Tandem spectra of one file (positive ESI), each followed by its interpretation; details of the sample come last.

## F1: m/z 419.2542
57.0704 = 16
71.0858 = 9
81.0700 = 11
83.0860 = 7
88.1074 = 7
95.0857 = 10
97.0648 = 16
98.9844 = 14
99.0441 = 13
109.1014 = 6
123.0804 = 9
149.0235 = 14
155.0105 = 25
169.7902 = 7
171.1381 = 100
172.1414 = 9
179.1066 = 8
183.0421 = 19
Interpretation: Low-mass fragments fit 171.1381 C10H19O2+, 123.0804 C8H11O+, 109.1014 C8H13+, 99.0441 C5H7O2+, 97.0648 C6H9O+, 95.0857 C7H11+, 83.0860 C6H11+, 81.0700 C6H9+, 71.0858 C5H11+, 57.0704 C4H9+. Formula candidates: C19H41NaO6P+ 0.19. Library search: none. RT 404 s.

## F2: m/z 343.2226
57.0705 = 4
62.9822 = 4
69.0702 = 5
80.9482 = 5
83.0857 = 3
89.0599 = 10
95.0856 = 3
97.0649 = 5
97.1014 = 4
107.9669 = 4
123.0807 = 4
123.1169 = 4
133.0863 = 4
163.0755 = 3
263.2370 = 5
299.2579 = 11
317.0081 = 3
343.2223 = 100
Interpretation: Low-mass fragments fit 133.0863 C6H13O3+, 123.1169 C9H15+, 123.0807 C8H11O+, 97.1014 C7H13+, 97.0649 C6H9O+, 95.0856 C7H11+, 89.0599 C4H9O2+, 83.0857 C6H11+, 69.0702 C5H9+, 57.0705 C4H9+. Commonly read as 133.0863 (polyethylene glycol unit), 89.0599 (polyethylene glycol unit), though other structures fit. No formula scored well. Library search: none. RT 425 s.

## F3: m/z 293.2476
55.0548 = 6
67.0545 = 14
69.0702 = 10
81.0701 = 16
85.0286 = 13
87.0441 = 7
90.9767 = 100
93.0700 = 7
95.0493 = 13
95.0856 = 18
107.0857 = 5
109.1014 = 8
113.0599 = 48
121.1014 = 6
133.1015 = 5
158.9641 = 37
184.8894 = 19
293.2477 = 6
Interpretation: Tentative composition C19H33O2+. Some main peaks are unassigned, so the spectrum may be mixed. RT 384 s.

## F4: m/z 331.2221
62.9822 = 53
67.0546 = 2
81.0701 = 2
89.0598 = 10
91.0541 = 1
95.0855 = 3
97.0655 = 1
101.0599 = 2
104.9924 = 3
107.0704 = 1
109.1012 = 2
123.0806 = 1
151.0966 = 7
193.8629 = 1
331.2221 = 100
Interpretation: Low-mass fragments fit 151.0966 C6H15O4+, 95.0855 C7H11+, 89.0598 C4H9O2+. Commonly read as 89.0598 (polyethylene glycol unit), though other structures fit. No formula scored well. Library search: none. RT 379 s.

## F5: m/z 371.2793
55.0548 = 10 <C4H7+>
67.0546 = 54 <C5H7+>
69.0702 = 26 <C5H9+>
81.0338 = 12 <C5H5O+>
81.0701 = 87 <C6H9+>
83.0856 = 16 <C6H11+>
90.9767 = 52
93.0700 = 15 <C7H9+>
95.0856 = 100 <C7H11+>
97.1013 = 17 <C7H13+>
107.0858 = 10 <C8H11+>
109.1014 = 37 <C8H13+>
113.0598 = 11 <C6H9O2+>
121.1014 = 22 <C9H13+>
123.1171 = 17 <C9H15+>
135.1171 = 20 <C10H15+>
184.8894 = 20
275.2375 = 14 <C19H31O+>
Interpretation: C21H39O5+; most likely C21H38O5 as [M+H]+. No structure assigned. Confidence 0.81. RT 388 s.

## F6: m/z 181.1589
55.0547 = 19 <C4H7+>
69.0702 = 17 <C5H9+>
81.0700 = 22 <C6H9+>
83.0857 = 25 <C6H11+>
93.0699 = 18 <C7H9+>
95.0856 = 33 <C7H11+>
97.1012 = 17 <C7H13+>
107.0857 = 25 <C8H11+>
113.9639 = 100
121.1014 = 27 <C9H13+>
123.0806 = 51 <C8H11O+>
131.9745 = 25
135.1170 = 15 <C10H15+>
139.1234 = 16
140.0685 = 52
141.9590 = 20
163.1482 = 43 <C12H19+>
181.1590 = 37 <C12H21O+ (precursor)>
Interpretation: Tentative composition C12H21O+. Confidence 0.89. RT 356 s.

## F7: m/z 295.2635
55.0547 = 15 <C4H7+>
57.0340 = 13 <C3H5O+>
57.0704 = 17 <C4H9+>
67.0546 = 29 <C5H7+>
69.0702 = 28 <C5H9+>
71.0494 = 23 <C4H7O+>
81.0700 = 30 <C6H9+>
83.0857 = 20 <C6H11+>
85.0285 = 37 <C4H5O2+>
90.9767 = 100
93.0699 = 14 <C7H9+>
95.0492 = 40 <C6H7O+>
95.0856 = 36 <C7H11+>
97.1013 = 20 <C7H13+>
109.1013 = 12 <C8H13+>
113.0599 = 84 <C6H9O2+>
158.9641 = 33
295.2633 = 23 <C19H35O2+ (precursor)>
Interpretation: Ion formula C19H35O2+; adduct and structure open. This ion alone may not settle the call. Confidence 0.96. RT 406 s.

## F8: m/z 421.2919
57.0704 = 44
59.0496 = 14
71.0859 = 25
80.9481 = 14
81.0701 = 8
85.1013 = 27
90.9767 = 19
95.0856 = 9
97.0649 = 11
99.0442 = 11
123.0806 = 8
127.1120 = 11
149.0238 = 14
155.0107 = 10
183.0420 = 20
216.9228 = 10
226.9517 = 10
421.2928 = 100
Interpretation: Low-mass fragments fit 127.1120 C8H15O+, 123.0806 C8H11O+, 99.0442 C5H7O2+, 97.0649 C6H9O+, 95.0856 C7H11+, 85.1013 C6H13+, 81.0701 C6H9+, 71.0859 C5H11+, 59.0496 C3H7O+, 57.0704 C4H9+. No formula scored well. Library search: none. RT 418 s.

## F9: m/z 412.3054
67.0547 = 17 <C5H7+>
81.0336 = 82 <C5H5O+>
81.0700 = 39 <C6H9+>
84.0445 = 29 <C4H6NO+>
95.0492 = 22 <C6H7O+>
95.0856 = 41 <C7H11+>
102.0551 = 22 <C4H8NO2+>
109.1015 = 29 <C8H13+>
121.1014 = 23 <C9H13+>
130.0502 = 90 <C5H8NO3+>
148.0606 = 100 <C5H10NO4+>
217.1951 = 18 <C16H25+>
299.2368 = 26 <C21H31O+>
317.2473 = 32 <C21H33O2+>
319.2637 = 19 <C21H35O2+>
343.2220 = 45
344.2253 = 47
345.2368 = 20
Interpretation: A weak lead: FA 18:1 amide of glutamic acid, C23H41NO5, [M+H]+. Confidence 0.64. RT 365 s.

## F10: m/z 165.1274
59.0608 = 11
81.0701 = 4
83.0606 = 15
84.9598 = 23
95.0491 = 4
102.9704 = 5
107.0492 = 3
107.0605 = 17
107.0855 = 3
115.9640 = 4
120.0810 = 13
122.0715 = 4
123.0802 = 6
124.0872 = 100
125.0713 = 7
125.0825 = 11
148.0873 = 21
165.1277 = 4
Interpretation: Low-mass fragments fit 124.0872 C6H10N3+, 123.0802 C8H11O+, 120.0810 C8H10N+, 107.0605 C6H7N2+. No formula scored well. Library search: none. RT 394 s.

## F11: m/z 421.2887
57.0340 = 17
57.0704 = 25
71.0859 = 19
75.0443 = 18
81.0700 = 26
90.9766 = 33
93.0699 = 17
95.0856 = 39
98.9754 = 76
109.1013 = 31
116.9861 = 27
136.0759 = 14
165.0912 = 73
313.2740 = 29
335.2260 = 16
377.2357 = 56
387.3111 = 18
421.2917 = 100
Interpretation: Low-mass fragments fit 165.0912 C10H13O2+, 136.0759 C8H10NO+, 109.1013 C8H13+, 95.0856 C7H11+, 93.0699 C7H9+, 81.0700 C6H9+, 75.0443 C3H7O2+, 71.0859 C5H11+, 57.0704 C4H9+, 57.0340 C3H5O+. Commonly read as 136.0759 (tyrosine immonium), though other structures fit. No formula scored well. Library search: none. RT 374 s.

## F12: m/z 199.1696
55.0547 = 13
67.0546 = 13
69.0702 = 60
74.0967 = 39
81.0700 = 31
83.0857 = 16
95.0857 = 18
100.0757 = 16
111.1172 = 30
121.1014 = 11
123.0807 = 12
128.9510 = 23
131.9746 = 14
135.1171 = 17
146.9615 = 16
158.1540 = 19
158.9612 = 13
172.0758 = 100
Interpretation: Low-mass fragments fit 158.1540 C9H20NO+, 111.1172 C8H15+, 95.0857 C7H11+, 83.0857 C6H11+, 81.0700 C6H9+, 69.0702 C5H9+, 67.0546 C5H7+, 55.0547 C4H7+. No formula scored well. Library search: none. RT 368 s.

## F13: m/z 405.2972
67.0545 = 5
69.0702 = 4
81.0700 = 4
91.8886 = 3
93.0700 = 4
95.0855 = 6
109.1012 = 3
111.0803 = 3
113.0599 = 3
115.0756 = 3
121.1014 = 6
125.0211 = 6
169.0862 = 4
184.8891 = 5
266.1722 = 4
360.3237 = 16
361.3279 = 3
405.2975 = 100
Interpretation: Low-mass fragments fit 169.0862 C9H13O3+, 121.1014 C9H13+, 115.0756 C6H11O2+, 113.0599 C6H9O2+, 111.0803 C7H11O+, 109.1012 C8H13+, 95.0855 C7H11+, 93.0700 C7H9+, 81.0700 C6H9+, 69.0702 C5H9+, 67.0545 C5H7+. No formula scored well. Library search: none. RT 425 s.

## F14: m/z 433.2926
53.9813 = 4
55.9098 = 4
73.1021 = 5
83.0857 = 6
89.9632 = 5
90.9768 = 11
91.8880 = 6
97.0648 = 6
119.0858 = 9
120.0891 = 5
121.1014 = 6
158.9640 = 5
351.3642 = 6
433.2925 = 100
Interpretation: Tentative composition C24H42NaO5+. This ion alone may not settle the call. RT 389 s.

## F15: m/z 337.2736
55.0548 = 9 <C4H7+>
57.0703 = 8 <C4H9+>
67.0546 = 21 <C5H7+>
69.0703 = 10 <C5H9+>
79.0544 = 8 <C6H7+>
81.0337 = 6 <C5H5O+>
81.0701 = 15 <C6H9+>
83.0858 = 14 <C6H11+>
95.0492 = 100 <C6H7O+>
95.0856 = 18 <C7H11+>
97.1013 = 11 <C7H13+>
107.0857 = 7 <C8H11+>
109.1015 = 8 <C8H13+>
121.1014 = 8 <C9H13+>
123.1170 = 7 <C9H15+>
135.1172 = 7 <C10H15+>
277.2528 = 67 <C19H33O+>
278.2564 = 16
Interpretation: Tentative composition C21H37O3+. Confidence 0.78. RT 408 s.
